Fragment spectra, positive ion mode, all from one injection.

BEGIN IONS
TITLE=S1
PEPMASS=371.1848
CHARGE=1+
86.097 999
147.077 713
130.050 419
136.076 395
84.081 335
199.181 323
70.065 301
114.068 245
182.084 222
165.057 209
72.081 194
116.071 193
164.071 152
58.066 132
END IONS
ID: Fragments with one fitting formula: 130.050 C5H8NO3+, 116.071 C5H10NO2+, 86.097 C5H12N+, 84.081 C5H10N+, 72.081 C4H10N+, 70.065 C4H8N+, 58.066 C3H8N+. Often a marker: 86.097 (leucine or isoleucine immonium), 84.081 (lysine or pipecolate immonium), 70.065 (proline immonium); isomers are possible. Observed at 65 s.

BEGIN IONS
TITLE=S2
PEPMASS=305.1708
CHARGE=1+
100.076 999 C5H10NO+
84.081 947 C5H10N+
86.096 835 C5H12N+
146.081 825 C6H12NO3+ (C7H13NO3 lost)
70.065 675 C4H8N+
72.081 454 C4H10N+
116.071 336 C5H10NO2+ (C8H15NO4 lost)
130.087 323 C6H12NO2+ (C7H13NO4 lost)
188.073 312
259.165 292 C12H23N2O4+ (CH2O2 lost)
129.103 278 C6H13N2O+ (C7H12O5 lost)
110.071 269
85.029 242 C4H5O2+
128.072 232
END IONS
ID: C13H25N2O6+; most likely C13H24N2O6 as [M+H]+. No structure assigned. Observed at 74 s.

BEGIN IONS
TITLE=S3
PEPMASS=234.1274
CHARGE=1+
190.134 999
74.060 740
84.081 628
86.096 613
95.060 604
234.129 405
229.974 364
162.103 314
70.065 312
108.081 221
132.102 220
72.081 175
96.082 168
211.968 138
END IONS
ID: Fragments with one fitting formula: 96.082 C6H10N+, 86.096 C5H12N+, 84.081 C5H10N+, 74.060 C3H8NO+, 72.081 C4H10N+, 70.065 C4H8N+. Often a marker: 86.096 (leucine or isoleucine immonium), 84.081 (lysine or pipecolate immonium), 70.065 (proline immonium); isomers are possible. Observed at 79 s.

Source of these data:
Source: Mus musculus
MS platform: Q-Exactive
Preparation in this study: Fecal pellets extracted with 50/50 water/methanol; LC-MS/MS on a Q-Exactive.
Run details: medium: high-fat diet; extract: 50/50 water/methanol; treatment: intermittent hypoxia (IHH); dose: 4 weeks; time: collection 1; latitude and longitude as deposited: 32.84 N, 117.26 W; material: feces; genotype: LDLR knockout; cage: 10; setting: In chamber
Title: Mouse Fecal Metabolites
Repository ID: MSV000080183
